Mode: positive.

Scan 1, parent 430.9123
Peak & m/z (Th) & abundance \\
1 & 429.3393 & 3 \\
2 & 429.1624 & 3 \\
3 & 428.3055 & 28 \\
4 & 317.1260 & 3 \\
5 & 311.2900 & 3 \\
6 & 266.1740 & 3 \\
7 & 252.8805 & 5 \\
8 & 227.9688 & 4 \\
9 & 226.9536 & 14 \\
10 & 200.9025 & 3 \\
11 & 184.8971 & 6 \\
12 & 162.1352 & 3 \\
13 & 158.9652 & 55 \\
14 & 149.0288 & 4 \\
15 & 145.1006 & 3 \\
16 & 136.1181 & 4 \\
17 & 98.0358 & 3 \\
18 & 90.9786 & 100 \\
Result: Reads as inorganic or metal-containing ion. A better scan would help confirm this. Confidence 0.77. Eluted at 6.9 min.

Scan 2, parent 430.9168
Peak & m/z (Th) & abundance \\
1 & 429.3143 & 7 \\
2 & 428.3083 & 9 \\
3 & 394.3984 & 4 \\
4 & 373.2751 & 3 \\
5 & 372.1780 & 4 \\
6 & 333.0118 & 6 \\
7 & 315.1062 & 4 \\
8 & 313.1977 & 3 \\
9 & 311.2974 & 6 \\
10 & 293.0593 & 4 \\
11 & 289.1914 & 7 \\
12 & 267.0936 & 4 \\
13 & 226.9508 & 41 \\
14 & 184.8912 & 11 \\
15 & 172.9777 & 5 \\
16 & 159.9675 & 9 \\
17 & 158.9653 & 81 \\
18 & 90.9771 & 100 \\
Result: Likely salt cluster ion: C6H6O12Na7+. Confidence 0.84. Eluted at 7.0 min.

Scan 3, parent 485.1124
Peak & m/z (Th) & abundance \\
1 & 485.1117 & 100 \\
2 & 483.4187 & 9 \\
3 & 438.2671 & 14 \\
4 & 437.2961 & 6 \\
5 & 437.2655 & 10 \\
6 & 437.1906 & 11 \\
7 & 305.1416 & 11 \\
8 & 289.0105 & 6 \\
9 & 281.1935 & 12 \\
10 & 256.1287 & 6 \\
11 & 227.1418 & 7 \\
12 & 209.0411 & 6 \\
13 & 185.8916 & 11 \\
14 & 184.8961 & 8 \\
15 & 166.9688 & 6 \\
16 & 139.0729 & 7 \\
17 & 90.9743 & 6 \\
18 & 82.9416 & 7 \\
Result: The ion is C23H21F3N2NaO3S+. This ion alone may not settle the call. Eluted at 6.8 min.

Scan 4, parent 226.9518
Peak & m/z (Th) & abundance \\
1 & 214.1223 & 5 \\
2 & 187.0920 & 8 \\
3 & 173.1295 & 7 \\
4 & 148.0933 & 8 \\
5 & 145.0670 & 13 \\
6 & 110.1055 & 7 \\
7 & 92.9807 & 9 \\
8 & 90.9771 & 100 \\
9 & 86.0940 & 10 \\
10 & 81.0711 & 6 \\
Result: Likely salt cluster ion: C3HO4F3Na3+. A better scan would help confirm this. Confidence 0.95. Eluted at 6.9 min.

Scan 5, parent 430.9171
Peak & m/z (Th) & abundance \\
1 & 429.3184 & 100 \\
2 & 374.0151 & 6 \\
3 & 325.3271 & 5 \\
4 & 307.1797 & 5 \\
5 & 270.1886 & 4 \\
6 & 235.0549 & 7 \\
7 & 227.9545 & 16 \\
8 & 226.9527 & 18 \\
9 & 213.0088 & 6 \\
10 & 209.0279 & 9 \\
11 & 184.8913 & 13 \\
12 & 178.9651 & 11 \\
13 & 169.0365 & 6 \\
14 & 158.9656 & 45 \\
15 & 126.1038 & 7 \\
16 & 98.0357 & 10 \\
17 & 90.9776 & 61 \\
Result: Reads as inorganic or metal-containing ion. Confidence 0.80. Eluted at 6.7 min.

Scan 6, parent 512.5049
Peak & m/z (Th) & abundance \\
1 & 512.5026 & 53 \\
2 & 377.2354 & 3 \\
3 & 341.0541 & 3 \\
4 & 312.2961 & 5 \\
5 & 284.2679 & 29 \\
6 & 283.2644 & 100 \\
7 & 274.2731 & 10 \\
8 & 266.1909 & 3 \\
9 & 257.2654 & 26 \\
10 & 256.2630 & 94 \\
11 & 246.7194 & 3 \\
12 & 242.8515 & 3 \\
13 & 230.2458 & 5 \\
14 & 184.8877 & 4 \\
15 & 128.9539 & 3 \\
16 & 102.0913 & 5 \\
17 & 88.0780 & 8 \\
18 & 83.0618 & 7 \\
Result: The ion is C32H66NO3+. A better scan would help confirm this. Confidence 0.94. Eluted at 6.7 min.

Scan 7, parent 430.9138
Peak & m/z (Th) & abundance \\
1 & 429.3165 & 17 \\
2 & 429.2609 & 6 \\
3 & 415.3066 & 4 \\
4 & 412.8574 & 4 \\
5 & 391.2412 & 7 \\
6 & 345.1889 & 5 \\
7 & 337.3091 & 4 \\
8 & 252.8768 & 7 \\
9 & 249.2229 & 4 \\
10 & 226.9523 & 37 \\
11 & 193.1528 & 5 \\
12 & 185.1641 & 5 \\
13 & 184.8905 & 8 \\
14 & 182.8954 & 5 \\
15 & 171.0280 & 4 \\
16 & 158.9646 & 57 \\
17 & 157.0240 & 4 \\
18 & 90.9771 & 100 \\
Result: Likely salt cluster ion: C6H6O12Na7+. Confidence 0.84. Eluted at 6.9 min.

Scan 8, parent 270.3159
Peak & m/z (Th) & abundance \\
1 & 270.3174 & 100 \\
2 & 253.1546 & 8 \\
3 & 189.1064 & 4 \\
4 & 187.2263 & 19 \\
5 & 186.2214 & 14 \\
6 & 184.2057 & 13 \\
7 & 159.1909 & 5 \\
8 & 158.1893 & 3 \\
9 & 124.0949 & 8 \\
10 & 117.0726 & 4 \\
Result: The ion is C18H40N+. Eluted at 6.8 min.

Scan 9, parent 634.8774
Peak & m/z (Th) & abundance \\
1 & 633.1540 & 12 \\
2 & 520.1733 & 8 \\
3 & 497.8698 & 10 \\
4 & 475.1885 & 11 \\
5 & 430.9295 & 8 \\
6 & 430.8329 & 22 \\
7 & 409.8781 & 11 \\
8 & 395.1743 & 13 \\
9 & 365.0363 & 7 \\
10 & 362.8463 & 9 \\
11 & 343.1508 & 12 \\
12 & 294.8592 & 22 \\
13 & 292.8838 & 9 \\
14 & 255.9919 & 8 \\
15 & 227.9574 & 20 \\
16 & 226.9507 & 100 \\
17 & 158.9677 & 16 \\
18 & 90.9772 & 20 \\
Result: Reads as inorganic or metal-containing ion. Confidence 0.65. Eluted at 6.9 min.

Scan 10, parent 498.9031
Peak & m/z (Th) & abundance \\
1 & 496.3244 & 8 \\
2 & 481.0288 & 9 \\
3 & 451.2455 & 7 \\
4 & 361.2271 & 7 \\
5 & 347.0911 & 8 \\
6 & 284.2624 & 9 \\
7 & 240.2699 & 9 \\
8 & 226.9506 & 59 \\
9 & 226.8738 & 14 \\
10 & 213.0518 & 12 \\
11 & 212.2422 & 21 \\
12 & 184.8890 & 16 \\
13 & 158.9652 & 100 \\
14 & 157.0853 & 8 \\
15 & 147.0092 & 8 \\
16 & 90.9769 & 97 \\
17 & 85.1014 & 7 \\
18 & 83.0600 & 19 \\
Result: Reads as inorganic or metal-containing ion. Confidence 0.80. Eluted at 6.9 min.

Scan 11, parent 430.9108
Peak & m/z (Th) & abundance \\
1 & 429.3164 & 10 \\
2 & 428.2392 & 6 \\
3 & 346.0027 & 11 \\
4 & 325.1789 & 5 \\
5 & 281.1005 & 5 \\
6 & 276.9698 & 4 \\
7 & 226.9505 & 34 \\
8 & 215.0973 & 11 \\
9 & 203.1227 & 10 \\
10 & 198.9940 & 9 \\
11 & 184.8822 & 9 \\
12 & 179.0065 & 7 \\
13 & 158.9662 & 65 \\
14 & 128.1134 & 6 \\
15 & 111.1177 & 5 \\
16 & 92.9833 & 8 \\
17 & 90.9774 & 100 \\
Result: Likely salt cluster ion: C6H6O12Na7+. Confidence 0.84. Eluted at 6.8 min.

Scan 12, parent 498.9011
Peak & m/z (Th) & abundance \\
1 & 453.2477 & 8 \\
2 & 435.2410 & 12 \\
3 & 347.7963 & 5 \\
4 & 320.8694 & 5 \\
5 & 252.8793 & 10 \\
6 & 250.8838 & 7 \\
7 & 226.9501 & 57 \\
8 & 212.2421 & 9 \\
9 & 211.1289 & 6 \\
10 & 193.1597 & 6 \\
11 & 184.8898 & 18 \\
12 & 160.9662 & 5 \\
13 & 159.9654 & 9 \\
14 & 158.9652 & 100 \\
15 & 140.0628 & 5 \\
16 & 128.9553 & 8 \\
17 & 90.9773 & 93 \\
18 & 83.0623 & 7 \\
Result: Reads as inorganic or metal-containing ion. Confidence 0.80. Eluted at 7.0 min.

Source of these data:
Organism or sample type: Bifidobacterium breve
Instrument: maXis
Run details: extract: methanol; method: polar C18 reverse phase, positive ESI, maXis Q-ToF; medium: reinforced clostridial medium with bile salts; strain: Bifidobacterium breve JCP7499; time: 72 h anaerobic incubation; material: bacterial culture
Data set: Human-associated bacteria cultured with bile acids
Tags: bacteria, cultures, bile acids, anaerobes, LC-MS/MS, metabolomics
